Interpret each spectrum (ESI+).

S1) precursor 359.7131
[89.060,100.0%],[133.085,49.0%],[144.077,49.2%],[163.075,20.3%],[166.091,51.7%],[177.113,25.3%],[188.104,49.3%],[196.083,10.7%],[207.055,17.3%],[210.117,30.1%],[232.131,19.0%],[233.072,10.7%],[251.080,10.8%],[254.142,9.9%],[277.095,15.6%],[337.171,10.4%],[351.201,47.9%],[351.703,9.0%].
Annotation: Low-mass fragments fit 133.085 C6H13O3+, 89.060 C4H9O2+. No confident formula. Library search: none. Elutes at 179 s.

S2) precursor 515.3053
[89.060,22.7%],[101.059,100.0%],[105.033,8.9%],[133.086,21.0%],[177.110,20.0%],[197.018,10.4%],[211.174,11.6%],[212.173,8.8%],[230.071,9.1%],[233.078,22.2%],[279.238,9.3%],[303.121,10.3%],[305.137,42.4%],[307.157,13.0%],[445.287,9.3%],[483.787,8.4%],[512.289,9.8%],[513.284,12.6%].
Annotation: Low-mass fragments fit 133.086 C6H13O3+, 101.059 C5H9O2+, 89.060 C4H9O2+. No confident formula. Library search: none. Elutes at 195 s.

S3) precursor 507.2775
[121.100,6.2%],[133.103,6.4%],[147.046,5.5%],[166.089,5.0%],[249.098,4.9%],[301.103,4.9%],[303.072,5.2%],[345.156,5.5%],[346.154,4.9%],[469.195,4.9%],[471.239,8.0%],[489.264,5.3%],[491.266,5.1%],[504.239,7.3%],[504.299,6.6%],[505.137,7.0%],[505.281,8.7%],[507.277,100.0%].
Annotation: Best ion formula, uncertain: C22H44NaO11+. Another ion of the same compound would help confirm this. Elutes at 210 s.

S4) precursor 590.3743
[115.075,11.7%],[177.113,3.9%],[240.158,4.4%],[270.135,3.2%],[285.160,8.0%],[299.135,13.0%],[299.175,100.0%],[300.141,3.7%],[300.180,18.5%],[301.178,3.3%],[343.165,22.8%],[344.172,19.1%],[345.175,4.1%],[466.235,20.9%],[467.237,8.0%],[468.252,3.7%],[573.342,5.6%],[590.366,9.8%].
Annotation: Ion formula C26H56NO13+; adduct and structure open. A better scan would help confirm this. Elutes at 217 s.

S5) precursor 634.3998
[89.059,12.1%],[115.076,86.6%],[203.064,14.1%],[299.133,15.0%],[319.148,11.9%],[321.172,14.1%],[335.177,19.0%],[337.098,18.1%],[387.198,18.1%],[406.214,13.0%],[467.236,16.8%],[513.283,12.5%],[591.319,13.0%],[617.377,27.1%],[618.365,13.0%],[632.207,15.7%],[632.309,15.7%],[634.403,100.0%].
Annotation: Ion formula C28H60NO14+; adduct and structure open. A better scan would help confirm this. Elutes at 220 s.

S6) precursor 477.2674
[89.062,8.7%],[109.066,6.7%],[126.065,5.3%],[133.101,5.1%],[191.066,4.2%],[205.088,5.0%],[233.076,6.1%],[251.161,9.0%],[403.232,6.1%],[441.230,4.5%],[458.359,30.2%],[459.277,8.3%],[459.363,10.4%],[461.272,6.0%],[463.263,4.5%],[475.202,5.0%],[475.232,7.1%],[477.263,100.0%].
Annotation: Low-mass fragments fit 133.101 C10H13+. No confident formula. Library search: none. Elutes at 224 s.

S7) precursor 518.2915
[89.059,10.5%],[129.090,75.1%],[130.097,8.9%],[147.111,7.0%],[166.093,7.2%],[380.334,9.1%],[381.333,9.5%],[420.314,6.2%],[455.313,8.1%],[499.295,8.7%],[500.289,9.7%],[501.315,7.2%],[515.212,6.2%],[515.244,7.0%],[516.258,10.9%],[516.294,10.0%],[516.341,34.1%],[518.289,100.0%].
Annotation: Ion formula C27H45NNaO5S+; adduct and structure open. Another ion of the same compound would help confirm this. Elutes at 226 s.

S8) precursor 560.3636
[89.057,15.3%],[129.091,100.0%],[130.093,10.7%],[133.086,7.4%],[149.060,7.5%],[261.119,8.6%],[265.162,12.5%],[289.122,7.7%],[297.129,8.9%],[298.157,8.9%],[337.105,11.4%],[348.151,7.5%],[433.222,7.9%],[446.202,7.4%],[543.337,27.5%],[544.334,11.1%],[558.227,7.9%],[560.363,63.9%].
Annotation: Best ion formula, uncertain: C25H54NO12+. Elutes at 231 s.
Peak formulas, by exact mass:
- 129.091 C7H13O2+
- 133.086 C6H13O3+
- 543.337 C25H51O12+ (NH3 lost)
- 560.363 C25H54NO12+ precursor

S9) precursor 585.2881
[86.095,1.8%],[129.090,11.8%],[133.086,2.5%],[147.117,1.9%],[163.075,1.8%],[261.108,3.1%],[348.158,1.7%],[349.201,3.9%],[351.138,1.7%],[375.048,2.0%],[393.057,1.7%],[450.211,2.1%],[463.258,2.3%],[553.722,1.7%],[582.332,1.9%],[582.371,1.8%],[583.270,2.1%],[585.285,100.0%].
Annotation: Low-mass fragments fit 147.117 C11H15+, 133.086 C6H13O3+, 129.090 C7H13O2+. No confident formula. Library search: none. Elutes at 232 s.

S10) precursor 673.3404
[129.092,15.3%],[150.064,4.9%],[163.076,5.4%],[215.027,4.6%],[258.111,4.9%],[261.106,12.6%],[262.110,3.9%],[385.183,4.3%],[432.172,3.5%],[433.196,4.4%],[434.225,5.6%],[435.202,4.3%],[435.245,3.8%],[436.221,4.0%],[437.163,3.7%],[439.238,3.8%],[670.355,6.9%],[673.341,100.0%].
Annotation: No confident formula. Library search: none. Elutes at 238 s.

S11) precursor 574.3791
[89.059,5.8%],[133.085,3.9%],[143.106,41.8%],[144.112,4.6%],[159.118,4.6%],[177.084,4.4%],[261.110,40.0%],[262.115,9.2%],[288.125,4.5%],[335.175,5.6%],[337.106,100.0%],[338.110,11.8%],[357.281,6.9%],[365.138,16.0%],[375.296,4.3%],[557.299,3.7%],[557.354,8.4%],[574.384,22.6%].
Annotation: Best ion formula, uncertain: C26H56NO12+. This spectrum alone may not be enough to confirm it. Much of the strong signal is not assigned to this ion. Elutes at 254 s.

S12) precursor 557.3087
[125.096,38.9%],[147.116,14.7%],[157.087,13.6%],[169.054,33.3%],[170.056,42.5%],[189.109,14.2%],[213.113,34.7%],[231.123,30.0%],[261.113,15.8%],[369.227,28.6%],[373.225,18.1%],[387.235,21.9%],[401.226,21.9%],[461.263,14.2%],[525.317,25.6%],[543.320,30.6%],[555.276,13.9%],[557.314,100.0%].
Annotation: Low-mass fragments fit 170.056 C6H8N3O3+, 147.116 C11H15+. No confident formula. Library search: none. Elutes at 288 s.

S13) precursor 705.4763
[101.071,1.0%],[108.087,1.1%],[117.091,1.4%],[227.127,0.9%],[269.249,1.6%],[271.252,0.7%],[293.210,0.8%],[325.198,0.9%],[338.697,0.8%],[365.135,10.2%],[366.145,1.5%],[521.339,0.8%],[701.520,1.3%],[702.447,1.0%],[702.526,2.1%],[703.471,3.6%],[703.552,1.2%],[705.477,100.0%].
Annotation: Low-mass fragments fit 117.091 C6H13O2+, 101.071 C4H9N2O+. No confident formula. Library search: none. Elutes at 422 s.

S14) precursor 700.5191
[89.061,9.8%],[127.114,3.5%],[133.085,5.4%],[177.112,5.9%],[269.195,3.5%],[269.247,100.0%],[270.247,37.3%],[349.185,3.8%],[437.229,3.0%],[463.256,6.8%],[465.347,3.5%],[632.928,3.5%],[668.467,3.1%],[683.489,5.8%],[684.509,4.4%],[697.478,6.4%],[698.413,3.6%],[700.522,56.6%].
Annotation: Low-mass fragments fit 133.085 C6H13O3+. Formula candidates: C39H76NO5P2+, score 0.10. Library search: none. Elutes at 423 s.

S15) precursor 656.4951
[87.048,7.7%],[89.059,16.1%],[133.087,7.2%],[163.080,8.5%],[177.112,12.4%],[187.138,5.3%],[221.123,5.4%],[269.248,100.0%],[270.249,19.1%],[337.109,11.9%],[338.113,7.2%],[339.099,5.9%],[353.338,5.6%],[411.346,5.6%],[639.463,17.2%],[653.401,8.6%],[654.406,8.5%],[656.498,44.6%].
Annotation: Best ion formula, uncertain: C33H70NO11+. This spectrum alone may not be enough to confirm it. Elutes at 425 s.

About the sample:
Species: Homo sapiens
Instrument: maXis
Material: feces
Data set: Danone fermentation study
Repository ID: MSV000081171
